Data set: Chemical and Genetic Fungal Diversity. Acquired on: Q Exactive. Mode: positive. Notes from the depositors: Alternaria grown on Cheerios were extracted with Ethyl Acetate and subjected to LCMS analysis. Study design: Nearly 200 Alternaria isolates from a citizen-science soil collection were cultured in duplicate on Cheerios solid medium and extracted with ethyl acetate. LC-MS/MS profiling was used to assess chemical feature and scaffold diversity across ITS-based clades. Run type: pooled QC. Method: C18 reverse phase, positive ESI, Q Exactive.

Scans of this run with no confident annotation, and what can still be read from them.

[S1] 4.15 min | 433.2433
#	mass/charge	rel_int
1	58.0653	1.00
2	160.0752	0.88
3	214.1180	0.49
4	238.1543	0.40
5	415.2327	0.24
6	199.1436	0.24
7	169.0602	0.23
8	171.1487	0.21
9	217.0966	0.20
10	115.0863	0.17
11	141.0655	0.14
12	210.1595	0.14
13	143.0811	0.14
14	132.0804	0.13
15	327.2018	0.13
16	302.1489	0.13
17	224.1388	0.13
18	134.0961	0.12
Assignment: [M+H]+ of C22H32N4O5; a weak lead is CC(C)CC1NC(=O)C(C)N(C)C(=O)CNC(=O)C(C(O)c2ccccc2)N(C)C1=O or something close to it.
Peaks:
  58.0653: C3H8N+
  115.0863: C5H11N2O+
  132.0804: C9H10N+
  134.0961: C9H12N+
  141.0655: C6H9N2O2+
  143.0811: C6H11N2O2+
  160.0752: C10H10NO+
  169.0602: C7H9N2O3+
  171.1487: C9H19N2O+
  199.1436: C10H19N2O2+
  210.1595: C11H20N3O+
  214.1180: C9H16N3O3+
  217.0966: C12H13N2O2+
  224.1388: C11H18N3O2+
  238.1543: C12H20N3O2+
  302.1489: C16H20N3O3+
  327.2018: C15H27N4O4+
  415.2327: C22H31N4O4+ (loss of H2O)
Structure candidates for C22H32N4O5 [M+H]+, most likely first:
  CC(C)CC1NC(=O)C(C)N(C)C(=O)CNC(=O)C(C(O)c2ccccc2)N(C)C1=O (66%)
  something else (34%)

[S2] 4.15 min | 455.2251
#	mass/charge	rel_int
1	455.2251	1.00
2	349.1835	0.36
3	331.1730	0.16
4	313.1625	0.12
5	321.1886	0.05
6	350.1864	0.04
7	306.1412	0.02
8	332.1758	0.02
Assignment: [M+Na]+ of C22H32N4O5; a weak lead is CC(C)CC1NC(=O)C(C)N(C)C(=O)CNC(=O)C(C(O)c2ccccc2)N(C)C1=O or something close to it.
Peaks:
  306.1412: C13H21N3NaO4+
  313.1625: C15H22N4NaO2+
  321.1886: C14H26N4NaO3+
  331.1730: C15H24N4NaO3+
  349.1835: C15H26N4NaO4+
  455.2251: C22H32N4NaO5+ precursor
Structure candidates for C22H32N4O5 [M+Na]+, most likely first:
  CC(C)CC1NC(=O)C(C)N(C)C(=O)CNC(=O)C(C(O)c2ccccc2)N(C)C1=O (52%)
  something else (48%)

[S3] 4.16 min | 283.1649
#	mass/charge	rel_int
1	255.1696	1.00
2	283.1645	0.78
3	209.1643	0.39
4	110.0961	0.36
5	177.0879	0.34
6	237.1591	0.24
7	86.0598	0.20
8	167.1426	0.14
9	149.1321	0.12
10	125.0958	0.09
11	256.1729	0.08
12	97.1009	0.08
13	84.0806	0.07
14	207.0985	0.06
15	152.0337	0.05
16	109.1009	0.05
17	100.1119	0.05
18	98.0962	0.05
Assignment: Ion formula probably C14H23N2O4+.
Peaks:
  84.0806: C5H10N+
  86.0598: C4H8NO+
  97.1009: C7H13+
  98.0962: C6H12N+
  100.1119: C6H14N+
  109.1009: C8H13+
  110.0961: C7H12N+
  125.0958: C8H13O+
  149.1321: C11H17+
  152.0337: C7H6NO3+
  167.1426: C11H19O+
  209.1643: C12H21N2O+ (loss of C2H2O3)
  237.1591: C13H21N2O2+ (loss of CH2O2)
  255.1696: C13H23N2O3+ (loss of CO)
  283.1645: C14H23N2O4+ precursor

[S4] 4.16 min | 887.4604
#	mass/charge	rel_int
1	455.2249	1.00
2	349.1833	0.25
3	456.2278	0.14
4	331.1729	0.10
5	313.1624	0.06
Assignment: [2M+Na]+ of C22H32N4O5; a weak lead is CC(C)CC1NC(=O)C(C)N(C)C(=O)CNC(=O)C(C(O)c2ccccc2)N(C)C1=O or something close to it. Another ion of the same compound would help confirm this.

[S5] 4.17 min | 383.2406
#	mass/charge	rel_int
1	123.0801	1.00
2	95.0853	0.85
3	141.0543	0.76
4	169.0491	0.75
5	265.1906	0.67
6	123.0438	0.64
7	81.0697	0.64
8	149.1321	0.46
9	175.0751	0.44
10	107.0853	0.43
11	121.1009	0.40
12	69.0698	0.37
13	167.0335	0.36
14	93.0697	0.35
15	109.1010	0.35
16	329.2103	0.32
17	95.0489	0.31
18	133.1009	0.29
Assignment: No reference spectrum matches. Formula: undetermined. Losses from the precursor: 3 H2O to 329.2103. Small ions: 169.0491 C8H9O4+, 149.1321 C11H17+, 141.0543 C7H9O3+, 133.1009 C10H13+, 123.0801 C8H11O+, 123.0438 C7H7O2+, 121.1009 C9H13+, 109.1010 C8H13+, 107.0853 C8H11+, 95.0853 C7H11+, 95.0489 C6H7O+, 93.0697 C7H9+, 81.0697 C6H9+, 69.0698 C5H9+.

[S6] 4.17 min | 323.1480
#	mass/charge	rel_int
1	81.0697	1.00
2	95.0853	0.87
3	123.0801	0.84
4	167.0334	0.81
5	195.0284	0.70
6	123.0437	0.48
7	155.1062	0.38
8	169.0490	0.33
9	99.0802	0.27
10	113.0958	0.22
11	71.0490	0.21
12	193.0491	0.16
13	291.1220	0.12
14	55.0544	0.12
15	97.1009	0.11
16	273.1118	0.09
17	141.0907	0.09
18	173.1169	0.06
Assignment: Tentatively COC1CCCC(C)OC(=O)Cc2cc(O)cc(O)c2C(=O)C1 (C17H22O6, [M+H]+).
Peaks:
  55.0544: C4H7+
  71.0490: C4H7O+
  81.0697: C6H9+
  95.0853: C7H11+
  97.1009: C7H13+
  99.0802: C6H11O+
  113.0958: C7H13O+
  123.0437: C7H7O2+
  123.0801: C8H11O+
  141.0907: C8H13O2+
  155.1062: C9H15O2+
  167.0334: C8H7O4+
  169.0490: C8H9O4+
  173.1169: C9H17O3+
  193.0491: C10H9O4+
  195.0284: C9H7O5+
  273.1118: C16H17O4+ (loss of CH6O2)
  291.1220: C16H19O5+ (loss of CH4O)
Structure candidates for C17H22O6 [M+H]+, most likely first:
  COC1CCCC(C)OC(=O)Cc2cc(O)cc(O)c2C(=O)C1 (58%)
  COC1CCC(=O)c2c(O)cc(O)cc2CC(=O)OC(C)CC1 (5%)
  something else (37%)

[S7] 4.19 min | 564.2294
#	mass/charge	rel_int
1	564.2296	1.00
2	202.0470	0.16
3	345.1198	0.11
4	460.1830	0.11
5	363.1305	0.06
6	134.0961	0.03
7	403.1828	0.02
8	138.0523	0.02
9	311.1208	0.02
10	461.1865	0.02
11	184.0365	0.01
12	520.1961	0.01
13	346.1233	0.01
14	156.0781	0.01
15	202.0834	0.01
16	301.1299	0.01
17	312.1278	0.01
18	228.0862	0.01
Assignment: Likely formula C28H35N3O8 ([M+Na]+, ion C28H35N3NaO8+).
Peaks:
  134.0961: C9H12N+
  138.0523: C5H9NNaO2+
  156.0781: C9H11NNa+
  184.0365: C9H7NNaO2+
  202.0470: C9H9NNaO3+
  202.0834: C10H13NNaO2+
  228.0862: C10H14NO5+
  301.1299: C18H18N2NaO+
  311.1208: C12H20N2NaO6+
  345.1198: C19H18N2NaO3+
  363.1305: C19H20N2NaO4+
  403.1828: C19H28N2NaO6+
  460.1830: C24H27N3NaO5+
  564.2296: C28H35N3NaO8+ precursor

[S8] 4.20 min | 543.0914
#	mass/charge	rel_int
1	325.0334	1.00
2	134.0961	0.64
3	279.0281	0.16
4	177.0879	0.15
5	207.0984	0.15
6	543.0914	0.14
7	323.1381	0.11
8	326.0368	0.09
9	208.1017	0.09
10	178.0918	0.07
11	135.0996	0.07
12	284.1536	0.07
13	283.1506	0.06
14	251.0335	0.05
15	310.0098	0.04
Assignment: Likely formula C29H18O11 ([M+H]+, ion C29H19O11+). This scan alone may not settle the call.
Peaks:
  325.0334: C17H9O7+
  543.0914: C29H19O11+ precursor

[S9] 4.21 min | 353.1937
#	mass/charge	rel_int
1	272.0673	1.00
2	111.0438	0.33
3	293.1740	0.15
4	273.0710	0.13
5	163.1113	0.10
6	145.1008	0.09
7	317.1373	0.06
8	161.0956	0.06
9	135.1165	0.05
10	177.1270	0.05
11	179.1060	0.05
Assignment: Ion formula probably C19H29O6+. This scan alone may not settle the call. Some main peaks are unassigned, so the spectrum may be mixed.

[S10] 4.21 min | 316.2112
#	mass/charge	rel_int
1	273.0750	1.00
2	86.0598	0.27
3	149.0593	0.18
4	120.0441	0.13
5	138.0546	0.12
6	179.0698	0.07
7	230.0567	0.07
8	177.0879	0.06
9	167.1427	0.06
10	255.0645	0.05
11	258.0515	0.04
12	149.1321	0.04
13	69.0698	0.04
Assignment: Composition C16H30NO5+; not identified further. This scan alone may not settle the call. Some main peaks are unassigned, so the spectrum may be mixed.

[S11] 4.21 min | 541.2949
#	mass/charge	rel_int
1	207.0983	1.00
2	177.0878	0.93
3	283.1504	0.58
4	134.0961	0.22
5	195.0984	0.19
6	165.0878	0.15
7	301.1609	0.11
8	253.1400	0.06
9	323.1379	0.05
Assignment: Ion formula probably C26H46NaO10+. This scan alone may not settle the call.
Peaks:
  165.0878: C8H14NaO2+
  177.0878: C9H14NaO2+
  195.0984: C9H16NaO3+
  207.0983: C10H16NaO3+
  253.1400: C12H22NaO4+
  283.1504: C13H24NaO5+
  301.1609: C13H26NaO6+

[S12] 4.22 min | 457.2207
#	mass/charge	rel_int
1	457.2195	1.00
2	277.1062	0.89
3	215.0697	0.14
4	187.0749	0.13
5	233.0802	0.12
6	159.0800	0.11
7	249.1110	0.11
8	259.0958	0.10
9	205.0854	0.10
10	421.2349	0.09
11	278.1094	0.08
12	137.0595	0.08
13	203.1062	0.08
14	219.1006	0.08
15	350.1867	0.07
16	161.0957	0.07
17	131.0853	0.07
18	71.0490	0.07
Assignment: Composition C26H33O7+; not identified further. This scan alone may not settle the call.
Peaks:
  71.0490: C4H7O+
  131.0853: C10H11+
  137.0595: C8H9O2+
  159.0800: C11H11O+
  161.0957: C11H13O+
  187.0749: C12H11O2+
  203.1062: C13H15O2+
  205.0854: C12H13O3+
  215.0697: C13H11O3+
  219.1006: C13H15O3+
  233.0802: C13H13O4+
  249.1110: C14H17O4+
  259.0958: C15H15O4+
  277.1062: C15H17O5+
  457.2195: C26H33O7+ precursor

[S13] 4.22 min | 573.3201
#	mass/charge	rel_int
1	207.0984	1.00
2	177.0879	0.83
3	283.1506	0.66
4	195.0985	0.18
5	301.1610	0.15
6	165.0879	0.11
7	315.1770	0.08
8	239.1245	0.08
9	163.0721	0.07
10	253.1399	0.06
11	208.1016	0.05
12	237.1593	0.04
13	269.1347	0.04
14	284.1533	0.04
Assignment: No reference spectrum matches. Formula: undetermined.

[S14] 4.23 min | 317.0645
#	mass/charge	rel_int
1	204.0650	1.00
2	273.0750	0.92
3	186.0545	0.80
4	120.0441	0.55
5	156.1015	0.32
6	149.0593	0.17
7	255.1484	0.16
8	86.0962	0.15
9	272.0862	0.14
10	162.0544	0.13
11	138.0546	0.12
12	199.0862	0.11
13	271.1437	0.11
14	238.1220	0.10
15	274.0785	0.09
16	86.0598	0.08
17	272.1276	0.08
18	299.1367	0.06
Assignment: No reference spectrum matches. Formula: undetermined. Losses from the precursor: CO2 to 273.0750. Small ions: 156.1015 C8H14NO2+, 138.0546 C7H8NO2+, 86.0962 C5H12N+, 86.0598 C4H8NO+. Possible markers: 86.0962 (leucine or isoleucine immonium).

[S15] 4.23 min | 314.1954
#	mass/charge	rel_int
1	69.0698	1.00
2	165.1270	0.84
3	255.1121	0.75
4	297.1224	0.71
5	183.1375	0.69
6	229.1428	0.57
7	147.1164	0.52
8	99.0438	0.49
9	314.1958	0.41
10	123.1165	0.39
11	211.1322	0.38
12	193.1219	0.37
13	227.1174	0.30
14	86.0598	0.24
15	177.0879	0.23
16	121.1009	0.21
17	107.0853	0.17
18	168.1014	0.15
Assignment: Ion formula probably C16H28NO5+. This scan alone may not settle the call.
Peaks:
  69.0698: C5H9+
  86.0598: C4H8NO+
  99.0438: C5H7O2+
  107.0853: C8H11+
  121.1009: C9H13+
  123.1165: C9H15+
  147.1164: C11H15+
  165.1270: C11H17O+
  168.1014: C9H14NO2+
  183.1375: C11H19O2+
  193.1219: C12H17O2+
  211.1322: C12H19O3+
  229.1428: C12H21O4+ (loss of C4H7NO)
  314.1958: C16H28NO5+ precursor
